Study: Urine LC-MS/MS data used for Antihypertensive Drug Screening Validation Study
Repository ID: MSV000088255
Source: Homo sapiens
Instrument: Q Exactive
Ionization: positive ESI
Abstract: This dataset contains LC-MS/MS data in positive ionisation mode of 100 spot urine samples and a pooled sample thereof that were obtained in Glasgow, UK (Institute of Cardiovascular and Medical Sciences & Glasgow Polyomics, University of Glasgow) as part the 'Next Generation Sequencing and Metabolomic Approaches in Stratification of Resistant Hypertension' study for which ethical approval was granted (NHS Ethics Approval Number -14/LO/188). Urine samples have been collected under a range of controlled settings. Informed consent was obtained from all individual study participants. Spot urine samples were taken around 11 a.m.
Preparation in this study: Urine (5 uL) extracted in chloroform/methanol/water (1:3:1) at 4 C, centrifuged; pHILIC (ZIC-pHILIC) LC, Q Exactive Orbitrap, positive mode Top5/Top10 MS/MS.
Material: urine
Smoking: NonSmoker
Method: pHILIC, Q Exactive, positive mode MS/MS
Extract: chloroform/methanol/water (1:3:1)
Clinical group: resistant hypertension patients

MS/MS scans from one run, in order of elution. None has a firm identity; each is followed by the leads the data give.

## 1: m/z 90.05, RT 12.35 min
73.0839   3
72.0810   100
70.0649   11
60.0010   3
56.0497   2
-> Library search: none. No formula scored well.

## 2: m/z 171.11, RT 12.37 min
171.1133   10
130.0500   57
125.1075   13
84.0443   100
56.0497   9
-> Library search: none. No formula scored well.

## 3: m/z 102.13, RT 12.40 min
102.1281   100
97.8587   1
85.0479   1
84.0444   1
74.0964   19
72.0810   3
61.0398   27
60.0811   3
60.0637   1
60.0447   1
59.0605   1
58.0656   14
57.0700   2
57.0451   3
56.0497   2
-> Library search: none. No formula scored well. Low-mass fragments fit 60.0811 C3H10N+, 58.0656 C3H8N+.

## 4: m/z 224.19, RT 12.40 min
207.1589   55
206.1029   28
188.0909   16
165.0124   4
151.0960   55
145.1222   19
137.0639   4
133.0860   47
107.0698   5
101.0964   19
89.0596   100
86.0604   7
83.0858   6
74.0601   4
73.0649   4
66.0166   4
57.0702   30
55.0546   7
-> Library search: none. No formula scored well.

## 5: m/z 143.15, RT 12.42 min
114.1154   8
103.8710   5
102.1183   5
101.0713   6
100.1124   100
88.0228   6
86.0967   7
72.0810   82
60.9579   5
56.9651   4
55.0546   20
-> Possibly a dimer of the ion at 72.0810. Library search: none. No formula scored well.

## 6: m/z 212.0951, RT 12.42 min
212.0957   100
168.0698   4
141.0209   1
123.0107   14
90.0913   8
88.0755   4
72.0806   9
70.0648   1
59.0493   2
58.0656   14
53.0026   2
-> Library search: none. No formula scored well. Low-mass fragments fit 90.0913 C4H12NO+, 88.0755 C4H10NO+, 72.0806 C4H10N+, 70.0648 C4H8N+, 59.0493 C3H7O+, 58.0656 C3H8N+.

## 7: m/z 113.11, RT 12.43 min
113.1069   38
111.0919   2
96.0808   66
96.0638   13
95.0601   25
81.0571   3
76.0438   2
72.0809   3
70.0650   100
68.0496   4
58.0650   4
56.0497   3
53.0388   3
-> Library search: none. No formula scored well.

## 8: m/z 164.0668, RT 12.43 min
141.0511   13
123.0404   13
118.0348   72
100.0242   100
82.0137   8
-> Probably not a sample metabolite as such: magnesium adduct ion, MgC6H10N3O+. (p = 0.56)

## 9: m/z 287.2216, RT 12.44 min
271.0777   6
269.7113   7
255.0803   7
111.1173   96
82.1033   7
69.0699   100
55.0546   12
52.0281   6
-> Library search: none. No formula scored well. Low-mass fragments fit 111.1173 C8H15+, 69.0699 C5H9+, 55.0546 C4H7+.

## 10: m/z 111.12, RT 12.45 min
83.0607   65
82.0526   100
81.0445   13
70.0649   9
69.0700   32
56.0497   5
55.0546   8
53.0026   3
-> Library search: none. No formula scored well.

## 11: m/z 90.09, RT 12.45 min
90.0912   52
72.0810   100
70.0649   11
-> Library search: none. No formula scored well. Low-mass fragments fit 72.0810 C4H10N+.

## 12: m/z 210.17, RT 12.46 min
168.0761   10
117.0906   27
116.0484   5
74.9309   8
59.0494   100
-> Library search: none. No formula scored well.

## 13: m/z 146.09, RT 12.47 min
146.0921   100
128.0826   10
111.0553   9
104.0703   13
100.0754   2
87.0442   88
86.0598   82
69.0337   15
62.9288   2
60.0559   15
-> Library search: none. No formula scored well.

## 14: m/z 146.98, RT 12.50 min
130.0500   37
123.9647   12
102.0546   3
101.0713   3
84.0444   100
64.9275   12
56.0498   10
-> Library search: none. No formula scored well.

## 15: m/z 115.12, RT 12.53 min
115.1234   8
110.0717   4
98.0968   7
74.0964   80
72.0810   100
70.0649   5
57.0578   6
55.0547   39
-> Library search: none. No formula scored well.

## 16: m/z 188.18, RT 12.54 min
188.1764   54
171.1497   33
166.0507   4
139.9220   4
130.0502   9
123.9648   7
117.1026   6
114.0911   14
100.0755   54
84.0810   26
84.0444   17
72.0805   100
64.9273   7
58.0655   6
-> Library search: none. No formula scored well.

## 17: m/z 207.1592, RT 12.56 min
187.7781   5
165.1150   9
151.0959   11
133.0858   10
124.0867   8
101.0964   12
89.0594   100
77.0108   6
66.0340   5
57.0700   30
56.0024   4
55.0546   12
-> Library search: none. No formula scored well. Low-mass fragments fit 133.0858 C6H13O3+, 124.0867 C6H10N3+, 101.0964 C6H13O+, 89.0594 C4H9O2+, 57.0700 C4H9+. Possible markers: 89.0594 (polyethylene glycol unit).

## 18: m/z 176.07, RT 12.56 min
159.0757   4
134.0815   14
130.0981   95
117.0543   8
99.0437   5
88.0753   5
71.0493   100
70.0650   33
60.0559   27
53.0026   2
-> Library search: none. No formula scored well. Low-mass fragments fit 71.0493 C4H7O+, 70.0650 C4H8N+. Possible markers: 70.0650 (proline immonium).

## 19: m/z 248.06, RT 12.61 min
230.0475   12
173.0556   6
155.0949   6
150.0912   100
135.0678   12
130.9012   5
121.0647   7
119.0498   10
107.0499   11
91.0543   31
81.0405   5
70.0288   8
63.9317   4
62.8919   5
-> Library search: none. No formula scored well. Low-mass fragments fit 150.0912 C9H12NO+, 121.0647 C8H9O+, 91.0543 C7H7+, 70.0288 C3H4NO+. Possible markers: 91.0543 (benzyl or tropylium).
